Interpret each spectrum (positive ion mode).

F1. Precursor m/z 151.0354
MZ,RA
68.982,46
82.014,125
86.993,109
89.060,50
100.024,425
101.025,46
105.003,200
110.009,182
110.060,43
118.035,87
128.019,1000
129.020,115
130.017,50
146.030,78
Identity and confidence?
Reads as magnesium adduct ion (MgC5H7N2O2+). Estimated probability 0.79. RT = 3.0 min

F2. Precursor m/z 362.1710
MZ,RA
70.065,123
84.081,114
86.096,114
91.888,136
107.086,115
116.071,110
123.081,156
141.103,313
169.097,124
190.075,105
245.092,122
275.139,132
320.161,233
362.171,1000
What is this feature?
Precursor loses C2H2O to 320.161. Small ions: 141.103 C7H13N2O+, 123.081 C8H11O+, 116.071 C5H10NO2+, 107.086 C8H11+, 86.096 C5H12N+, 84.081 C5H10N+, 70.065 C4H8N+. Commonly read as 86.096 (leucine or isoleucine immonium), 84.081 (lysine or pipecolate immonium), 70.065 (proline immonium), though other structures fit. Candidate ion formulas, none certain: C18H24N3O5+, score 0.41. RT = 2.8 min

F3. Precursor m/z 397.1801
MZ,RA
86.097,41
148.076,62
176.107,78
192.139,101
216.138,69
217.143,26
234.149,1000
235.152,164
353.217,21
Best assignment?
Best ion formula, uncertain: C19H29N2O5S+. Likely class: Carboxylic acids and derivatives. Estimated probability 0.81. RT = 3.0 min.
Peaks: 234.149 C14H20NO2+ | 216.138 C14H18NO+ | 192.139 C12H18NO+ | 176.107 C11H14NO+ | 148.076 C9H10NO+ | 86.097 C5H12N+

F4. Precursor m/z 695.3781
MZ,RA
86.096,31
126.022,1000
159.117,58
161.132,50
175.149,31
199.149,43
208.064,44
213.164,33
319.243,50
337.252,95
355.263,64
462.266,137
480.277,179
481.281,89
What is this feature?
Likely formula C32H55NO12S ([M+NH4]+, ion C32H59N2O12S+). Estimated probability 0.81. RT = 3.2 min.
Peaks: 355.263 C24H35O2+ | 208.064 C7H14NO4S+ | 199.149 C15H19+ | 161.132 C12H17+ | 159.117 C12H15+ | 126.022 C2H8NO3S+

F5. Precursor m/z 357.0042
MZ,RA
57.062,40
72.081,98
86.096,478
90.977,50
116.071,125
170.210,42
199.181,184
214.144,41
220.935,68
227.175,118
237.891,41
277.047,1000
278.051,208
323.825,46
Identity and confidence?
Precursor loses SO3 to 277.047. Small ions: 116.071 C5H10NO2+, 86.096 C5H12N+, 72.081 C4H10N+. Commonly read as 86.096 (leucine or isoleucine immonium), though other structures fit. RT = 3.0 min

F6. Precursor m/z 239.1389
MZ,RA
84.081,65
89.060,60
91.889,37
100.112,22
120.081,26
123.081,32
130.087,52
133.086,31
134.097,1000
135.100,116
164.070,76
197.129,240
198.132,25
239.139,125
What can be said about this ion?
Best ion formula, uncertain: C12H19N2O3+. Likely class: Carboxylic acids and derivatives. Estimated probability 0.72. RT = 2.9 min.
Peaks: 239.139 C12H19N2O3+ (precursor) | 197.129 C10H17N2O2+ | 164.070 C9H10NO2+ | 134.097 C9H12N+ | 130.087 C6H12NO2+ | 84.081 C5H10N+
Ranked candidates for C12H18N2O3 [M+H]+: 0.17 CC(=O)NC(CCCCn1cccc1)C(=O)O (in silico) | 0.83 something else

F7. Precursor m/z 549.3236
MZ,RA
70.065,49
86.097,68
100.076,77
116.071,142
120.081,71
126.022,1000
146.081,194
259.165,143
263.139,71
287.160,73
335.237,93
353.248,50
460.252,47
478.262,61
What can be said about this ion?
Small ions: 146.081 C6H12NO3+, 120.081 C8H10N+, 116.071 C5H10NO2+, 100.076 C5H10NO+, 86.097 C5H12N+. RT = 2.9 min

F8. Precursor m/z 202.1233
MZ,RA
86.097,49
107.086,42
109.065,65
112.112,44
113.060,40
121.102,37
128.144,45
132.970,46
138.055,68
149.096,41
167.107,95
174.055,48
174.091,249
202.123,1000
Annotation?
Composition C13H16NO+; not identified further. A better scan would help confirm this. RT = 2.8 min

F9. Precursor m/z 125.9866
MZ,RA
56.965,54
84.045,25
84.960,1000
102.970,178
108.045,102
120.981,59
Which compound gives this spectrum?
Reads as calcium adduct ion (CaC3H4NO2+). Estimated probability 0.65. RT = 2.9 min

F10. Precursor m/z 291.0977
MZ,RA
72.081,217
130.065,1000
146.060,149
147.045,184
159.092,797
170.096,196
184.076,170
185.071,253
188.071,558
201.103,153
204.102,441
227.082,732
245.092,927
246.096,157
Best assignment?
[M+H]+ of C14H14N2O5; best candidate, uncertain: Malonyltryptophan, O=C(O)CC(=O)NC(Cc1c[nH]c2ccccc12)C(=O)O. Likely class: Carboxylic acids and derivatives. Estimated probability 0.67. RT = 2.8 min.
Peaks: 245.092 C13H13N2O3+ | 227.082 C13H11N2O2+ | 204.102 C12H14NO2+ | 201.103 C12H13N2O+ | 188.071 C11H10NO2+ | 185.071 C11H9N2O+ | 184.076 C12H10NO+ | 170.096 C12H12N+ | 159.092 C10H11N2+ | 147.045 C9H7O2+ | 146.060 C9H8NO+ | 130.065 C9H8N+ | 72.081 C4H10N+
Ranked candidates for C14H14N2O5 [M+H]+: 0.67 Malonyltryptophan, O=C(O)CC(=O)NC(Cc1c[nH]c2ccccc12)C(=O)O | 0.33 something else

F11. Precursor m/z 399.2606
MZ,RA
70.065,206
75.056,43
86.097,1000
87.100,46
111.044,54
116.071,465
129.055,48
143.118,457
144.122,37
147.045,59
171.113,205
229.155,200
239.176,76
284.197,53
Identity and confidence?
[M+H]+ of C19H34N4O5; a weak lead is Ile-Gly-Leu-Pro, CCC(C)C(N)C(=O)NCC(=O)NC(CC(C)C)C(=O)N1CCCC1C(=O)O or something close to it. Estimated probability 0.52. RT = 2.8 min.
Peaks: 284.197 C14H26N3O3+ | 239.176 C13H23N2O2+ | 229.155 C11H21N2O3+ | 171.113 C8H15N2O2+ | 147.045 C9H7O2+ | 143.118 C7H15N2O+ | 129.055 C6H9O3+ | 116.071 C5H10NO2+ | 111.044 C6H7O2+ | 86.097 C5H12N+ | 75.056 C2H7N2O+ | 70.065 C4H8N+

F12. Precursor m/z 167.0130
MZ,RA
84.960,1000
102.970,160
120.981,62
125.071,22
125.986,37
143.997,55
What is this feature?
Reads as inorganic or metal-containing ion. Estimated probability 0.80. RT = 3.1 min

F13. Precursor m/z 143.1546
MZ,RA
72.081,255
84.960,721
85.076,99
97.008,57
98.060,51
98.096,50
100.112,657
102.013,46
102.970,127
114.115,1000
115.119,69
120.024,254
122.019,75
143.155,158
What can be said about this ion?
Likely formula C8H18N2 ([M+H]+, ion C8H19N2+). Estimated probability 0.74. RT = 2.7 min.
Peaks: 143.155 C8H19N2+ (precursor) | 100.112 C6H14N+ | 98.096 C6H12N+ | 85.076 C4H9N2+ | 72.081 C4H10N+

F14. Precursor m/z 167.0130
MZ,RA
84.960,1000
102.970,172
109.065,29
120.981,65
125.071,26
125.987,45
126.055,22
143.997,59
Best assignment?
Reads as inorganic or metal-containing ion. Estimated probability 0.80. RT = 2.7 min

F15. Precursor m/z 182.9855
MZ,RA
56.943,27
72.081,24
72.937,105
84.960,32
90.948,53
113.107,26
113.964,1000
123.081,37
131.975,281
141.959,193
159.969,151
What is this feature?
Reads as inorganic or metal-containing ion. Estimated probability 0.80. RT = 2.9 min

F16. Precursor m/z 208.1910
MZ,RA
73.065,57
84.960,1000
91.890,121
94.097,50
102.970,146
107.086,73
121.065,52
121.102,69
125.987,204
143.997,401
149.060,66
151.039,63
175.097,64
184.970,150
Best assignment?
Best ion formula, uncertain: C10H26NO3+. A better scan would help confirm this. Much of the strong signal is not assigned to this ion. RT = 2.8 min

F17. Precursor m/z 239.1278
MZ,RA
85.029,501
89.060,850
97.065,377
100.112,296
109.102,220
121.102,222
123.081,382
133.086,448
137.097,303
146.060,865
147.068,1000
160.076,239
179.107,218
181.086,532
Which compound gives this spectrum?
Best ion formula, uncertain: C13H19O4+. Estimated probability 0.69. RT = 3.2 min.
Peaks: 181.086 C10H13O3+ | 179.107 C11H15O2+ | 137.097 C9H13O+ | 133.086 C6H13O3+ | 123.081 C8H11O+ | 121.102 C9H13+ | 109.102 C8H13+ | 97.065 C6H9O+ | 89.060 C4H9O2+ | 85.029 C4H5O2+
Ranked candidates for C13H18O4 [M+H]+: 0.08 CC(=O)OC1=CC(OC(C)=O)C2CC1C2(C)C | 0.03 (5,8,8-trimethyl-2,3-dioxo-6-bicyclo[3.2.1]octanyl) acetate, CC(=O)OC1CC2C(=O)C(=O)CC1(C)C2(C)C | 0.89 something else

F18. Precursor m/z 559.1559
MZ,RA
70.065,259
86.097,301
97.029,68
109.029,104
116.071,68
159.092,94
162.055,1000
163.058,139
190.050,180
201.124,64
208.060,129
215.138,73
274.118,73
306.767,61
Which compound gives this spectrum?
Small ions: 159.092 C10H11N2+, 116.071 C5H10NO2+, 109.029 C6H5O2+, 97.029 C5H5O2+, 86.097 C5H12N+, 70.065 C4H8N+. Commonly read as 86.097 (leucine or isoleucine immonium), 70.065 (proline immonium), though other structures fit. Candidate ion formulas, none certain: C18H33N4O12P2+, score 0.26. RT = 2.8 min

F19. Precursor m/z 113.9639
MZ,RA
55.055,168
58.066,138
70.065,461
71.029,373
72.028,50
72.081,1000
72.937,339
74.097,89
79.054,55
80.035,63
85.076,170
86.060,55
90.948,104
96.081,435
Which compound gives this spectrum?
No confident match or formula. RT = 3.0 min

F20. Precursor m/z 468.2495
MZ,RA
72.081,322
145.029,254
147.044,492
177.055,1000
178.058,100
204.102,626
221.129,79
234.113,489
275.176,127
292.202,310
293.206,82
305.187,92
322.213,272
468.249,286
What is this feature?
[M+H]+ of C26H33N3O5; a weak lead is COc1cc(C=CC(=O)NCCCCNCCCNC(=O)C=Cc2ccc(O)cc2)ccc1O or something close to it. Estimated probability 0.52. RT = 2.8 min.
Peaks: 468.249 C26H34N3O5+ (precursor) | 322.213 C17H28N3O3+ | 305.187 C17H25N2O3+ | 292.202 C16H26N3O2+ | 275.176 C16H23N2O2+ | 234.113 C13H16NO3+ | 221.129 C12H17N2O2+ | 204.102 C12H14NO2+ | 177.055 C10H9O3+ | 147.044 C9H7O2+ | 145.029 C9H5O2+ | 72.081 C4H10N+
Ranked candidates for C26H33N3O5 [M+H]+: 0.04 COc1cc(C=CC(=O)NCCCCNCCCNC(=O)C=Cc2ccc(O)cc2)ccc1O | 0.04 COc1cc(C=CC(=O)NCCCN(CCCCN)C(=O)C=Cc2ccc(O)cc2)ccc1O | 0.03 COc1cc(C=CC(=O)NCCCNCCCCNC(=O)C=Cc2ccc(O)cc2)ccc1O | 0.03 COc1cc(C=CC(=O)N(CCCCN)CCCNC(=O)C=Cc2ccc(O)cc2)ccc1O | 0.86 something else

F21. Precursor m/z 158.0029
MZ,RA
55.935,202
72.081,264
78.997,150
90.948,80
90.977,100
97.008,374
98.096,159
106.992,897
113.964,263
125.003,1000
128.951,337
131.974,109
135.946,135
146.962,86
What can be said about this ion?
Unknown. RT = 3.1 min

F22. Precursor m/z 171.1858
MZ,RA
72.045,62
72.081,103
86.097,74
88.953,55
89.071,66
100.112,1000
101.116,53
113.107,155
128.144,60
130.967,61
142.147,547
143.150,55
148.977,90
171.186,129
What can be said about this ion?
Likely formula C10H22N2 ([M+H]+, ion C10H23N2+). Estimated probability 0.89. RT = 2.9 min.
Peaks: 171.186 C10H23N2+ (precursor) | 128.144 C8H18N+ | 113.107 C6H13N2+ | 100.112 C6H14N+ | 86.097 C5H12N+ | 72.081 C4H10N+
Ranked candidates for C10H22N2 [M+H]+: 0.17 N,N,N',N'-tetraethylethene-1,2-diamine, CCN(C=CN(CC)CC)CC | 0.83 something else

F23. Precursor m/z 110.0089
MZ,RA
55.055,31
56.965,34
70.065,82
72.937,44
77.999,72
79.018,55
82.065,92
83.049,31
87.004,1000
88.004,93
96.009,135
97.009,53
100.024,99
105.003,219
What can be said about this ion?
Reads as magnesium adduct ion (MgC3H4NO2+). Estimated probability 0.94. RT = 2.7 min

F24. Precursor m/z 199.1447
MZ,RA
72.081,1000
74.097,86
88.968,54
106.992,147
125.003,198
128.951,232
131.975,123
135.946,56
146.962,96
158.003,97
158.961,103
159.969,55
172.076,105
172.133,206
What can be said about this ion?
Best ion formula, uncertain: C10H19N2O2+. Estimated probability 0.51. RT = 2.7 min.
Peaks: 172.133 C9H18NO2+ | 74.097 C4H12N+ | 72.081 C4H10N+

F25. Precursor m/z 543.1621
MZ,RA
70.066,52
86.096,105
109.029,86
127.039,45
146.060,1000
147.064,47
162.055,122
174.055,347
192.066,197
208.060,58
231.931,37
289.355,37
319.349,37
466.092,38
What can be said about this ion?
Small ions: 109.029 C6H5O2+, 86.096 C5H12N+, 70.066 C4H8N+. Candidate ion formulas, none certain: C26H27N2O11+, score 0.09. RT = 3.1 min

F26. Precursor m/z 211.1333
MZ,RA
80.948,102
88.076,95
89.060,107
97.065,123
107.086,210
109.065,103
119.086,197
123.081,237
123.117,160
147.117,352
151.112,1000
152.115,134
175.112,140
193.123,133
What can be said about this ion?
Likely formula C12H18O3 ([M+H]+, ion C12H19O3+). Estimated probability 0.80. RT = 2.7 min.
Peaks: 193.123 C12H17O2+ | 175.112 C12H15O+ | 151.112 C10H15O+ | 147.117 C11H15+ | 123.117 C9H15+ | 123.081 C8H11O+ | 119.086 C9H11+ | 109.065 C7H9O+ | 107.086 C8H11+ | 97.065 C6H9O+

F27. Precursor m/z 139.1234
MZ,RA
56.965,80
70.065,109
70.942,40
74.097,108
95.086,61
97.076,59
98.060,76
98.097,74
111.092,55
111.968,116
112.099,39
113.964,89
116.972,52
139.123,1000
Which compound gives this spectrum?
Best ion formula, uncertain: C8H15N2+. This spectrum alone may not be enough to confirm it. RT = 2.9 min

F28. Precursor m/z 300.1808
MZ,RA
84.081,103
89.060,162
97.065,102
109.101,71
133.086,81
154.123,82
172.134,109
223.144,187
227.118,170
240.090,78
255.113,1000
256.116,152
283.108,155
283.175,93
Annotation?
Composition C15H26NO5+; not identified further. A better scan would help confirm this. Much of the strong signal is not assigned to this ion. RT = 2.8 min

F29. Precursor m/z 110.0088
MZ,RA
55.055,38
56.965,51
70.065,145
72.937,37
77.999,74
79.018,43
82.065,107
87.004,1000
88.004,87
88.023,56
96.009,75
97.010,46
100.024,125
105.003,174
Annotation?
Reads as magnesium adduct ion (MgC3H4NO2+). Estimated probability 0.94. RT = 3.1 min

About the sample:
Sample origin: Mus musculus
Acquired on: Q Exactive
Treatment: mono-colonized with Klebsiella sp
Material: feces
Title: Mono-Colonized GF Reporter Mice
